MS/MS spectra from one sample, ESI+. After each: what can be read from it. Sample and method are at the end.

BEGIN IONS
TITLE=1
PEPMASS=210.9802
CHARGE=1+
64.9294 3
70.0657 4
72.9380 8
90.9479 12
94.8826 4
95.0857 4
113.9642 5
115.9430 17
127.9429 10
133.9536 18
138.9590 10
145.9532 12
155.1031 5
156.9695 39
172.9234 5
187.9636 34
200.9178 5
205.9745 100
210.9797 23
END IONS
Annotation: Likely inorganic or metal-containing ion. Confidence 0.80. It comes off at 2.1 min.

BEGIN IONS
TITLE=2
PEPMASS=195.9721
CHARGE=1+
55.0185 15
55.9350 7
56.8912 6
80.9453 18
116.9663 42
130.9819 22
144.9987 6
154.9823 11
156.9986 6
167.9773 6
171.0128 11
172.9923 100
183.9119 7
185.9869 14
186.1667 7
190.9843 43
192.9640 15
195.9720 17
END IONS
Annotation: Likely inorganic or metal-containing ion. Confidence 0.80. It comes off at 2.0 min.

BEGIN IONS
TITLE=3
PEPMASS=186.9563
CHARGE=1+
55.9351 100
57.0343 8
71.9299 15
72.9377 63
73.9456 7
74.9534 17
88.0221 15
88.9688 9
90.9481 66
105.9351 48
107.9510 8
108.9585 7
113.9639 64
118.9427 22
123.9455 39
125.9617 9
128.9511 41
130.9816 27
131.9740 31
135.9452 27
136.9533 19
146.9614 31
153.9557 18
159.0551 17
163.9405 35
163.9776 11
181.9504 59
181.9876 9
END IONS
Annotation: Likely inorganic or metal-containing ion. Confidence 0.80. It comes off at 2.1 min.

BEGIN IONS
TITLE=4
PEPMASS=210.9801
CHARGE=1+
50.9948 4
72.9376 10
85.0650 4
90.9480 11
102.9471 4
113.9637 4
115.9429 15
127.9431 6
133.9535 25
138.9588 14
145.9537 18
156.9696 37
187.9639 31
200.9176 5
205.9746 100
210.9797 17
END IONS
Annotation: Likely inorganic or metal-containing ion. Confidence 0.80. It comes off at 2.2 min.

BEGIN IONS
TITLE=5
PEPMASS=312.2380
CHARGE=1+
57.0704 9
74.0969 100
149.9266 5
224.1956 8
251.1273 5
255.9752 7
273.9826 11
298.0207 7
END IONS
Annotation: Unknown. It comes off at 2.1 min.

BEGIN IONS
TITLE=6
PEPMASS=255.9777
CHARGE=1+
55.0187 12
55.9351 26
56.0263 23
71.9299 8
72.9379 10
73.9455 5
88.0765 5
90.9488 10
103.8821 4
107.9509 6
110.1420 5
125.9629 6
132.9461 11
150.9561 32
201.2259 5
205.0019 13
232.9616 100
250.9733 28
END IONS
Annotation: Likely inorganic or metal-containing ion. Confidence 0.80. It comes off at 2.1 min.

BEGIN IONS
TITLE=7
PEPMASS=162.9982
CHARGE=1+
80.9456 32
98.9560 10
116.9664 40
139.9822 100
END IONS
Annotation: Likely inorganic or metal-containing ion. Confidence 0.80. It comes off at 2.1 min.

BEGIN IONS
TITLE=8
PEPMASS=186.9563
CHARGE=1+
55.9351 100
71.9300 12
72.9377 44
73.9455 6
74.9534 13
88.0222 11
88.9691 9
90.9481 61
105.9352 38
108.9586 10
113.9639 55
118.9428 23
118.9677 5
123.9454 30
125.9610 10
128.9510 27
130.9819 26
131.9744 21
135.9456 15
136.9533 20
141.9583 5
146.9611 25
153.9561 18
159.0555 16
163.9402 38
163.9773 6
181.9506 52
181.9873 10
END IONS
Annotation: Likely inorganic or metal-containing ion. Confidence 0.80. It comes off at 2.2 min.

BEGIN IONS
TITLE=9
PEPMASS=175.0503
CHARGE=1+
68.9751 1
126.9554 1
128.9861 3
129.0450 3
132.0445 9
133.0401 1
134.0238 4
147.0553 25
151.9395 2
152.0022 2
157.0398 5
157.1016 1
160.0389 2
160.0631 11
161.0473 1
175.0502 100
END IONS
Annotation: Neutral losses: H2O to 157.0398, CO to 147.0553, HNCO to 132.0445. Likely Toluene diisocyanate, Cc1ccc(N=C=O)cc1N=C=O (C9H6N2O2, [M+H]+). Confidence 0.73. It comes off at 2.2 min.
Chance of each structure for C9H6N2O2 [M+H]+: Toluene diisocyanate, Cc1ccc(N=C=O)cc1N=C=O: 0.73; toluene 2,6-diisocyanate, Cc1c(N=C=O)cccc1N=C=O: 0.11; something else: 0.16

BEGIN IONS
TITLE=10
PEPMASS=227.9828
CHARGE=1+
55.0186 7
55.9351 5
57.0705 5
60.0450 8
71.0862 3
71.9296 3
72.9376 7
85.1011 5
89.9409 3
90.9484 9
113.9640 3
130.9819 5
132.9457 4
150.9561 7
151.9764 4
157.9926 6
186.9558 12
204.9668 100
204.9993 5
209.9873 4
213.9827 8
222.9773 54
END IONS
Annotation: Likely inorganic or metal-containing ion. Confidence 0.80. It comes off at 2.2 min.

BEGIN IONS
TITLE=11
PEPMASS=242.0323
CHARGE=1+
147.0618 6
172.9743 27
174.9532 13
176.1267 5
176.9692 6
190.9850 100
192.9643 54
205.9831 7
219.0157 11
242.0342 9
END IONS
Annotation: Likely inorganic or metal-containing ion. Confidence 0.80. It comes off at 2.2 min.

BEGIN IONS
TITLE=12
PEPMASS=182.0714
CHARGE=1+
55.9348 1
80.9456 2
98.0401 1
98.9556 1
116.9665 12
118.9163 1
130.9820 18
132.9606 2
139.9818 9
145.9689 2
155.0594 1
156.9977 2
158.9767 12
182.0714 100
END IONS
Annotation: Likely inorganic or metal-containing ion. Confidence 0.80. It comes off at 2.0 min.

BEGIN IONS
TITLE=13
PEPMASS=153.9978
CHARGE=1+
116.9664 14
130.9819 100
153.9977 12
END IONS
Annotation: Likely inorganic or metal-containing ion. Confidence 0.80. It comes off at 2.1 min.

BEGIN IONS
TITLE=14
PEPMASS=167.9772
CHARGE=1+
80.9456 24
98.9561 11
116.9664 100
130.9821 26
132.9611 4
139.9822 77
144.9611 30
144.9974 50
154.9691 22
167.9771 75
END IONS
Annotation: Likely inorganic or metal-containing ion. Confidence 0.80. It comes off at 2.0 min.

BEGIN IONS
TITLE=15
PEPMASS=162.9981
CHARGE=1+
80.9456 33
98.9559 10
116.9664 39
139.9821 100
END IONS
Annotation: Likely inorganic or metal-containing ion. Confidence 0.80. It comes off at 2.1 min.

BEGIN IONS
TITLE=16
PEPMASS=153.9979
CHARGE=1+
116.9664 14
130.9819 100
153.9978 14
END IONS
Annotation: Likely inorganic or metal-containing ion. Confidence 0.80. It comes off at 2.0 min.

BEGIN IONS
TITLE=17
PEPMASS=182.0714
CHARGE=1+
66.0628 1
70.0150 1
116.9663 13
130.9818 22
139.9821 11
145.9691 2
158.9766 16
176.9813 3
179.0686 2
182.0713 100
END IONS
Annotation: Likely inorganic or metal-containing ion. Confidence 0.80. It comes off at 2.1 min.

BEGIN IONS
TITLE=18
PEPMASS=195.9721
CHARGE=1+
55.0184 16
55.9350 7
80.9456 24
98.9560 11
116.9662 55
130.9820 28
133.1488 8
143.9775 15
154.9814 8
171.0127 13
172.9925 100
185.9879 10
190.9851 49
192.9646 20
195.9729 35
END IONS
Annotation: Likely inorganic or metal-containing ion. Confidence 0.80. It comes off at 2.1 min.

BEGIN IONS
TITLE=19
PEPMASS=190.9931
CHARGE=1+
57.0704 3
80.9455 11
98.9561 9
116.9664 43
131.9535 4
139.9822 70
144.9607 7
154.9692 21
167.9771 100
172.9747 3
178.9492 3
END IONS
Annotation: Likely inorganic or metal-containing ion. Confidence 0.80. It comes off at 2.0 min.

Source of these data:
MS platform: Q Exactive HF
Sample: run type: blank
Dataset: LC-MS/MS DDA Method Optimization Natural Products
Tags: Natural compounds, Parameters, DDA
MassIVE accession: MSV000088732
